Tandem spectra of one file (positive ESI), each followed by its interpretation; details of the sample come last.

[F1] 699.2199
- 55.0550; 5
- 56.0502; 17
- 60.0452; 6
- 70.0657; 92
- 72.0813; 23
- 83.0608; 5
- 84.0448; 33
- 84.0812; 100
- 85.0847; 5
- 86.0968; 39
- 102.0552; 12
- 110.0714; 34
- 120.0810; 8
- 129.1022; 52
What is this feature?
Ranked ion formulas (unconfirmed): C25H39N4O19+, score 0.37. Small ions: 120.0810 C8H10N+, 110.0714 C5H8N3+, 102.0552 C4H8NO2+, 86.0968 C5H12N+, 84.0812 C5H10N+, 84.0448 C4H6NO+, 83.0608 C4H7N2+, 72.0813 C4H10N+, 70.0657 C4H8N+, 60.0452 C2H6NO+, 56.0502 C3H6N+, 55.0550 C4H7+. Eluted at 370 s.

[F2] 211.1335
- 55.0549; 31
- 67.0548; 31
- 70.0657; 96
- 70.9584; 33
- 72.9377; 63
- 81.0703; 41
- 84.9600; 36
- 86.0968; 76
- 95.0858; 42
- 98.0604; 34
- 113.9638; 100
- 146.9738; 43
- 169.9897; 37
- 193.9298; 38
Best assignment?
Small ions: 95.0858 C7H11+, 86.0968 C5H12N+, 81.0703 C6H9+, 67.0548 C5H7+, 55.0549 C4H7+. Eluted at 373 s.

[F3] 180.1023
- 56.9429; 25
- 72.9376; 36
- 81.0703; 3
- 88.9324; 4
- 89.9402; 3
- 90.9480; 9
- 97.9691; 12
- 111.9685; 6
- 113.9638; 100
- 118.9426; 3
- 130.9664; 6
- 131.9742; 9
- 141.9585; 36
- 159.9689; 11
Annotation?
Best ion formula, uncertain: C10H14NO2+. The call may need more than this one scan. Much of the strong signal is not assigned to this ion. Eluted at 436 s.

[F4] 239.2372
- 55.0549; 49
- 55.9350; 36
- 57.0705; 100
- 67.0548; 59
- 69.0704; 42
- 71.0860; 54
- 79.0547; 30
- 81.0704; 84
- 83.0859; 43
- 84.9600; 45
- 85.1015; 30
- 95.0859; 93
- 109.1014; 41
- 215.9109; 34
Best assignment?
Small ions: 109.1014 C8H13+, 95.0859 C7H11+, 85.1015 C6H13+, 83.0859 C6H11+, 81.0704 C6H9+, 71.0860 C5H11+, 69.0704 C5H9+, 67.0548 C5H7+, 57.0705 C4H9+, 55.0549 C4H7+. Eluted at 419 s.

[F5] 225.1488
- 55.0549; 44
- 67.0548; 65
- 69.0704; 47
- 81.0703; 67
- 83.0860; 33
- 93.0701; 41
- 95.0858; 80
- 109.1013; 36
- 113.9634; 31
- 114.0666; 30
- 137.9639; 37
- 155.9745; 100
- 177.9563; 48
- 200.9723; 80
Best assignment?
Small ions: 109.1013 C8H13+, 95.0858 C7H11+, 93.0701 C7H9+, 83.0860 C6H11+, 81.0703 C6H9+, 69.0704 C5H9+, 67.0548 C5H7+, 55.0549 C4H7+. Eluted at 450 s.

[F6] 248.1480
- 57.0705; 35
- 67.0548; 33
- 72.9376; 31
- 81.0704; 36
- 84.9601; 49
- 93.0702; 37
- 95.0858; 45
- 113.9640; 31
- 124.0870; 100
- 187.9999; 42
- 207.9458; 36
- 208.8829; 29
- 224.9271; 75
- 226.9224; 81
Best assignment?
Small ions: 124.0870 C6H10N3+, 95.0858 C7H11+, 93.0702 C7H9+, 81.0704 C6H9+, 67.0548 C5H7+, 57.0705 C4H9+. Eluted at 368 s.

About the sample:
MS platform: Q Exactive Plus
Sample metadata: method: C8 reverse phase, positive mode ddMS2, Q Exactive Plus; run type: pooled QC
Project: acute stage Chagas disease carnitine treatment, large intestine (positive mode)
